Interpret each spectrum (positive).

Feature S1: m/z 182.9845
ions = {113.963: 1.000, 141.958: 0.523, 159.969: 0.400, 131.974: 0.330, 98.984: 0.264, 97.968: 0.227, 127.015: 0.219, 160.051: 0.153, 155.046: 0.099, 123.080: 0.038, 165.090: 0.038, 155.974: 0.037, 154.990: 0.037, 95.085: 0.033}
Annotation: Likely iron adduct ion: FeC5H7N2O2+. Eluted at 548 s.

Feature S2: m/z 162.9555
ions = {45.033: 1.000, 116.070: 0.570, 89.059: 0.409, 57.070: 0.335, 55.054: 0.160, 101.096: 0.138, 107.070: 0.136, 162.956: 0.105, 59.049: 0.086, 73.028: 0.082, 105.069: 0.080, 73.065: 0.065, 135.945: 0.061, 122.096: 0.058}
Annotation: Not annotated. Eluted at 549 s.

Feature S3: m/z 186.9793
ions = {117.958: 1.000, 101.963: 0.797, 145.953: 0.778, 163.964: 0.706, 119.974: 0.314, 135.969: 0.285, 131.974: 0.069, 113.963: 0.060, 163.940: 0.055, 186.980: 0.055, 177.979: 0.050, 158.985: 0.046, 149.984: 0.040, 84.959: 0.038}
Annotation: Likely inorganic or metal-containing ion. Eluted at 551 s.

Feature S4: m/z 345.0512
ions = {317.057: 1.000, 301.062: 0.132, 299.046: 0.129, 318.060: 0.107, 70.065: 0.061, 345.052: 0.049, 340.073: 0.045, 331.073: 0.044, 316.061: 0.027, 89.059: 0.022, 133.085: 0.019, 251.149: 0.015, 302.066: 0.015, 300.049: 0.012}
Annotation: Losses from the precursor: CO to 317.057, CO2 to 301.062, CH2O2 to 299.046. Low-mass fragments fit 70.065 C4H8N+. Tentative formulas, best first: C18H14ClO5+ 0.37. Eluted at 552 s.

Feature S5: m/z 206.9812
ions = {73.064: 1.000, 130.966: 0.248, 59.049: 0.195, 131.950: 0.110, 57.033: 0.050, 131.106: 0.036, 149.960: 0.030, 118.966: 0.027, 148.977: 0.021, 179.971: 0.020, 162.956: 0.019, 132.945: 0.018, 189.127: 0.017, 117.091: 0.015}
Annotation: Losses from the precursor: C2H5NO2 to 131.950. Tentative formulas, best first: C4H9KO5P+ 0.09. Eluted at 552 s.

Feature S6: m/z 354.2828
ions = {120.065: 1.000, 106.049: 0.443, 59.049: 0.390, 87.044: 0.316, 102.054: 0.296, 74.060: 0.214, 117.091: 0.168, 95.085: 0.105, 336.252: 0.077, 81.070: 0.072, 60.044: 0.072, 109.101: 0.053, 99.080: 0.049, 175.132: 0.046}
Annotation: The ion is C17H40NO6+. Class: Organooxygen compounds. A better scan would help confirm this. Eluted at 552 s.
Peak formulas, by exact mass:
59.049: C3H7O+
81.070: C6H9+
87.044: C4H7O2+
95.085: C7H11+
99.080: C6H11O+
109.101: C8H13+
117.091: C6H13O2+
175.132: C9H19O3+

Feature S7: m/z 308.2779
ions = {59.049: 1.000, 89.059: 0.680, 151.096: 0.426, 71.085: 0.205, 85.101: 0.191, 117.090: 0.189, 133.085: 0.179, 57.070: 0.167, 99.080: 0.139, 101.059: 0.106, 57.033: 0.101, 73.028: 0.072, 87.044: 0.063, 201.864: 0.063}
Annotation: [M+NH4]+ of C16H34O4; a weak lead is 2-[2-(2-decoxyethoxy)ethoxy]ethanol, CCCCCCCCCCOCCOCCOCCO or something close to it. Class: Organooxygen compounds. Eluted at 552 s.
Peak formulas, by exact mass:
57.033: C3H5O+
57.070: C4H9+
59.049: C3H7O+
71.085: C5H11+
73.028: C3H5O2+
85.101: C6H13+
87.044: C4H7O2+
99.080: C6H11O+
101.059: C5H9O2+
117.090: C6H13O2+
151.096: C6H15O4+
Ranked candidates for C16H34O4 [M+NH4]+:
2-[2-(2-decoxyethoxy)ethoxy]ethanol, CCCCCCCCCCOCCOCCOCCO (14%)
none of these (86%)

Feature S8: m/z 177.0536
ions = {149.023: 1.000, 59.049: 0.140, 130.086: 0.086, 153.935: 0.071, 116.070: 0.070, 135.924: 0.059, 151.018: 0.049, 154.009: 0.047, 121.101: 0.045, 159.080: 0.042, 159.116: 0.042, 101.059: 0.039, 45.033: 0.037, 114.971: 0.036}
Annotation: Likely Monoethyl phthalate, CCOC(=O)c1ccccc1C(=O)O or a close isomer (C10H10O4, [M+H-H2O]+). Eluted at 552 s.
Peak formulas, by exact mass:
149.023: C8H5O3+
Ranked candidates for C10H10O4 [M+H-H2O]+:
Monoethyl phthalate, CCOC(=O)c1ccccc1C(=O)O (23%)
none of these (77%)

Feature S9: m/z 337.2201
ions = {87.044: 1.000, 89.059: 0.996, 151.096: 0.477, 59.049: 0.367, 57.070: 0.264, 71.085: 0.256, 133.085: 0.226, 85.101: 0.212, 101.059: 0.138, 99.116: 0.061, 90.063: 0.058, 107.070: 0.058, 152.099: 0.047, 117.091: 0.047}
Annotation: C16H33O7+; most likely C16H32O7 as [M+H]+. No structure assigned. Eluted at 552 s.
Peak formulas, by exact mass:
57.070: C4H9+
59.049: C3H7O+
71.085: C5H11+
85.101: C6H13+
87.044: C4H7O2+
89.059: C4H9O2+
99.116: C7H15+
101.059: C5H9O2+
107.070: C4H11O3+
117.091: C6H13O2+
151.096: C6H15O4+

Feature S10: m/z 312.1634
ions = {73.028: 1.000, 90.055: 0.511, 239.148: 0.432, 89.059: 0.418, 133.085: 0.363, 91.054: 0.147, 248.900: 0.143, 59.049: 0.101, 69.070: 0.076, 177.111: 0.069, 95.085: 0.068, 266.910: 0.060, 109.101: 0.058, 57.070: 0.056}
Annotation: Tentative composition C12H26NO8+. Eluted at 552 s.
Peak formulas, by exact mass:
57.070: C4H9+
59.049: C3H7O+
69.070: C5H9+
73.028: C3H5O2+
89.059: C4H9O2+
91.054: C7H7+
95.085: C7H11+
109.101: C8H13+
177.111: C8H17O4+
239.148: C10H23O6+

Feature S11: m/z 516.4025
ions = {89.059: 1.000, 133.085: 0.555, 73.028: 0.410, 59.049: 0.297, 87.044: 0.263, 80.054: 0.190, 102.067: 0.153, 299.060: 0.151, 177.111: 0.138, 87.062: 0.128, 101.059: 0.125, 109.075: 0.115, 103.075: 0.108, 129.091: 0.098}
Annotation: Tentative composition C32H54NO4+. Eluted at 553 s.
Peak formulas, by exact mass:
59.049: C3H7O+
73.028: C3H5O2+
87.044: C4H7O2+
101.059: C5H9O2+
103.075: C5H11O2+
129.091: C7H13O2+

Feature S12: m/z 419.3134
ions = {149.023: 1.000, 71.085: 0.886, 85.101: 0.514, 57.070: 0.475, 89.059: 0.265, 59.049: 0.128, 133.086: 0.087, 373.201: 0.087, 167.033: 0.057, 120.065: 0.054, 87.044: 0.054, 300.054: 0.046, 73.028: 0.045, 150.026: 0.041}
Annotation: Tentative formulas, best first: C26H43O4+ 0.51. Assuming C26H43O4+: assigned ions: 167.033 C8H7O4+, 149.023 C8H5O3+, 87.044 C4H7O2+, 85.101 C6H13+, 73.028 C3H5O2+, 71.085 C5H11+, 59.049 C3H7O+, 57.070 C4H9+. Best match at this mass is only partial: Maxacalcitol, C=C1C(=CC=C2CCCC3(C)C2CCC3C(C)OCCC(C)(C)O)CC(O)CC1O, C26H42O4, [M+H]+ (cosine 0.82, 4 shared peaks). Eluted at 554 s.

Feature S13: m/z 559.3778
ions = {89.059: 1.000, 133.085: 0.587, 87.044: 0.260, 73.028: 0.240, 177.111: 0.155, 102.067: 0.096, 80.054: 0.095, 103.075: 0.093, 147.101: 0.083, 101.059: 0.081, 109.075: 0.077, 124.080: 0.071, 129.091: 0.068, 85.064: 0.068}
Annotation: Low-mass fragments fit 147.101 C7H15O3+, 129.091 C7H13O2+, 103.075 C5H11O2+, 101.059 C5H9O2+, 89.059 C4H9O2+, 87.044 C4H7O2+, 85.064 C5H9O+, 73.028 C3H5O2+. Eluted at 554 s.

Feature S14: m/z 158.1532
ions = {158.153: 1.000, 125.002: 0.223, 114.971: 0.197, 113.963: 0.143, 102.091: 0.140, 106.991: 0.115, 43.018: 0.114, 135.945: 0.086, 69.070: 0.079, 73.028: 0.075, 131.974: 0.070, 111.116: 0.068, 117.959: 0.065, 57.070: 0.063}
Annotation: C9H20NO+; most likely C9H19NO as [M+H]+. No structure assigned. Eluted at 555 s.

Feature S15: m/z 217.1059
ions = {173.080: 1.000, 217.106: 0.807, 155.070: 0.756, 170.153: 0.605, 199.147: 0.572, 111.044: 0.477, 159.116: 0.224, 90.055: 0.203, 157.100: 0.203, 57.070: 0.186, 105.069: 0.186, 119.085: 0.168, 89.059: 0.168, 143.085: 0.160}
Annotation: [M+H]+ of C10H16O5; a weak lead is Lactone G (AA-DEG), O=C1CCCCC(=O)OCCOCCO1 or something close to it. Eluted at 555 s.
Peak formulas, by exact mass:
57.070: C4H9+
89.059: C4H9O2+
105.069: C8H9+
111.044: C6H7O2+
119.085: C9H11+
155.070: C8H11O3+
173.080: C8H13O4+
217.106: C10H17O5+ precursor
Ranked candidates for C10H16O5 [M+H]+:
Lactone G (AA-DEG), O=C1CCCCC(=O)OCCOCCO1 (25%)
none of these (75%)

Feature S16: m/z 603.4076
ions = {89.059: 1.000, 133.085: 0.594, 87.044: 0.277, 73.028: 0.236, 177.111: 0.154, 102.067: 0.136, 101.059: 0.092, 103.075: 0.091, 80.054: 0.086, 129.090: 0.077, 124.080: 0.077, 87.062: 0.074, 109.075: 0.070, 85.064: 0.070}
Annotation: Tentative formulas, best first: C32H59O10+ 0.66. The first would be C32H58O10 as [M+H]+. Assuming C32H59O10+: assigned ions: 177.111 C8H17O4+, 129.090 C7H13O2+, 103.075 C5H11O2+, 101.059 C5H9O2+, 89.059 C4H9O2+, 87.044 C4H7O2+, 85.064 C5H9O+, 73.028 C3H5O2+. Eluted at 555 s.

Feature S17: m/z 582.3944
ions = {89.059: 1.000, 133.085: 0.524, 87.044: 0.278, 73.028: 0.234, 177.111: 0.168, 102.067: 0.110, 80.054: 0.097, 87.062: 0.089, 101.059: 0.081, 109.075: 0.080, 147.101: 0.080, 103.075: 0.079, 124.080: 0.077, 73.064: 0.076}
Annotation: Low-mass fragments fit 147.101 C7H15O3+, 103.075 C5H11O2+, 101.059 C5H9O2+, 89.059 C4H9O2+, 87.044 C4H7O2+, 73.064 C4H9O+, 73.028 C3H5O2+. Eluted at 555 s.

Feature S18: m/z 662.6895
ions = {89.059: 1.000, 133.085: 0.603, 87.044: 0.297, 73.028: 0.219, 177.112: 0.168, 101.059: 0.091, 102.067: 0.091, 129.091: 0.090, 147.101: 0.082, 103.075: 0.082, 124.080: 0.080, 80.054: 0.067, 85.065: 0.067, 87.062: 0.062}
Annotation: Low-mass fragments fit 147.101 C7H15O3+, 129.091 C7H13O2+, 103.075 C5H11O2+, 101.059 C5H9O2+, 89.059 C4H9O2+, 87.044 C4H7O2+, 85.065 C5H9O+, 73.028 C3H5O2+. Eluted at 556 s.

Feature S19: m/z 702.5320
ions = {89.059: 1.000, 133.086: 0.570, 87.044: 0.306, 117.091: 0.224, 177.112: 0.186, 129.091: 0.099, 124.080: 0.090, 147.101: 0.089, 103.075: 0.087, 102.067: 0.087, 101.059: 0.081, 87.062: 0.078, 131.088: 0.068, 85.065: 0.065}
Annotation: C35H76NO12+; most likely C35H72O12 as [M+NH4]+. No structure assigned. Eluted at 557 s.
Peak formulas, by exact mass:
85.065: C5H9O+
87.044: C4H7O2+
89.059: C4H9O2+
101.059: C5H9O2+
103.075: C5H11O2+
117.091: C6H13O2+
129.091: C7H13O2+
147.101: C7H15O3+
177.112: C8H17O4+

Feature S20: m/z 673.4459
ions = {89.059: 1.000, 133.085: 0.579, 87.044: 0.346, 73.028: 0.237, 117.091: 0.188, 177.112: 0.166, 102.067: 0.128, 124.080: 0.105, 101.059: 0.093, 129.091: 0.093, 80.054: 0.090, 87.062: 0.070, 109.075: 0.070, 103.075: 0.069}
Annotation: Low-mass fragments fit 129.091 C7H13O2+, 117.091 C6H13O2+, 103.075 C5H11O2+, 101.059 C5H9O2+, 89.059 C4H9O2+, 87.044 C4H7O2+, 73.028 C3H5O2+. Eluted at 558 s.

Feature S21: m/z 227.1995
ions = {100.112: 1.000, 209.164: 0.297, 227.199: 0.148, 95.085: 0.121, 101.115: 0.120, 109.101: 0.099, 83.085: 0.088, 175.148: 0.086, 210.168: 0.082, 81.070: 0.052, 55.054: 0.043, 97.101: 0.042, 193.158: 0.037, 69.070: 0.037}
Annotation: C14H27O2+; most likely C14H26O2 as [M+H]+. No structure assigned. Much of the strong signal is not assigned to this ion. Eluted at 558 s.

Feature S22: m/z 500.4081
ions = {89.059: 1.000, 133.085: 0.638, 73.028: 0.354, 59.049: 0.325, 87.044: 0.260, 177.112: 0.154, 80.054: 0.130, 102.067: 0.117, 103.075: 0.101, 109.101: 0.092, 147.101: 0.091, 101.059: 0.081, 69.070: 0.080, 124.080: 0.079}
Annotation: C32H54NO3+; most likely C32H50O3 as [M+NH4]+. No structure assigned. Eluted at 559 s.
Peak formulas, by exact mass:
59.049: C3H7O+
69.070: C5H9+
73.028: C3H5O2+
87.044: C4H7O2+
101.059: C5H9O2+
103.075: C5H11O2+
109.101: C8H13+
147.101: C7H15O3+

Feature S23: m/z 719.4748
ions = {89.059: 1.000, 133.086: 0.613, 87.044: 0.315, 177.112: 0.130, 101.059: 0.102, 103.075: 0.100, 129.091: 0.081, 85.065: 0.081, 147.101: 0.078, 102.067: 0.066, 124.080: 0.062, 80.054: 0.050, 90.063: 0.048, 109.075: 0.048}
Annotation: Low-mass fragments fit 147.101 C7H15O3+, 129.091 C7H13O2+, 103.075 C5H11O2+, 101.059 C5H9O2+, 89.059 C4H9O2+, 87.044 C4H7O2+, 85.065 C5H9O+. Tentative formulas, best first: C34H71O15+ 0.09. Eluted at 559 s.

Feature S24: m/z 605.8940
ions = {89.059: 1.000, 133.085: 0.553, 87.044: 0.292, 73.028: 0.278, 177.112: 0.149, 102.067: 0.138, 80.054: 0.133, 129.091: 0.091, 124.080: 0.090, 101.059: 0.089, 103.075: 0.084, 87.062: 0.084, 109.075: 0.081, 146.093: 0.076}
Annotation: Low-mass fragments fit 129.091 C7H13O2+, 103.075 C5H11O2+, 101.059 C5H9O2+, 89.059 C4H9O2+, 87.044 C4H7O2+, 73.028 C3H5O2+. Eluted at 560 s.

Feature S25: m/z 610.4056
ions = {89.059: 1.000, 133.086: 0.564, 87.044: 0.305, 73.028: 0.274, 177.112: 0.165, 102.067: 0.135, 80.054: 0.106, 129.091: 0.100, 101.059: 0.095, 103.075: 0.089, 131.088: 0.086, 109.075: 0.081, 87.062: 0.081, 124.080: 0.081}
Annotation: Low-mass fragments fit 129.091 C7H13O2+, 103.075 C5H11O2+, 101.059 C5H9O2+, 89.059 C4H9O2+, 87.044 C4H7O2+, 73.028 C3H5O2+. Tentative formulas, best first: C30H61NO9P+ 0.48. Eluted at 563 s.

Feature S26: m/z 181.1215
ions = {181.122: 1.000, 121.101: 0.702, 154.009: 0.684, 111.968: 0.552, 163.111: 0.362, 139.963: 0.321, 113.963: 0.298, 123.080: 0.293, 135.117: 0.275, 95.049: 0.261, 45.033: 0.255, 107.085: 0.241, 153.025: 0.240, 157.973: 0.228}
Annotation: C11H17O2+; most likely C11H16O2 as [M+H]+. No structure assigned. Eluted at 563 s.

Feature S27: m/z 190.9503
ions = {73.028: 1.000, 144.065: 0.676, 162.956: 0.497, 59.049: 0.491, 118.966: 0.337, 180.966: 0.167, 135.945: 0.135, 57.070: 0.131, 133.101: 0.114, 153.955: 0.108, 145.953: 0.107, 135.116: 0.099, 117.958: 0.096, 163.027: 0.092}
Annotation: Losses from the precursor: CO to 162.956. Eluted at 563 s.

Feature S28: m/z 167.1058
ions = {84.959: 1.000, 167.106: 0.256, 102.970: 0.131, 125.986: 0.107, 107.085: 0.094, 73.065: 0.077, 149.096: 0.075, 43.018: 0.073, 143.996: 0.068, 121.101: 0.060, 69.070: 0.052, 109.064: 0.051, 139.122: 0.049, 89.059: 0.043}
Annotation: C10H15O2+; most likely C10H14O2 as [M+H]+. No structure assigned. Much of the strong signal is not assigned to this ion. Eluted at 563 s.

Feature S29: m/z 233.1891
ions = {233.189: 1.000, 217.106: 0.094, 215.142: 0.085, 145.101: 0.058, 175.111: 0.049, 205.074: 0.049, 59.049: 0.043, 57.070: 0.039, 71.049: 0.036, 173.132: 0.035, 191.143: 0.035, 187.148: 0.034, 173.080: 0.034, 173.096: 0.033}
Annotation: Tentative composition C16H25O+. Possibly formed in the source. Eluted at 565 s.
Peak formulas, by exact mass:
57.070: C4H9+
59.049: C3H7O+
71.049: C4H7O+
145.101: C11H13+
173.132: C13H17+
175.111: C12H15O+
187.148: C14H19+
191.143: C13H19O+
233.189: C16H25O+ precursor

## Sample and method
Species: Archangium primigenium
Mass spectrometer: Orbitrap Fusion
Sample metadata: method: Orbitrap Fusion
Dataset: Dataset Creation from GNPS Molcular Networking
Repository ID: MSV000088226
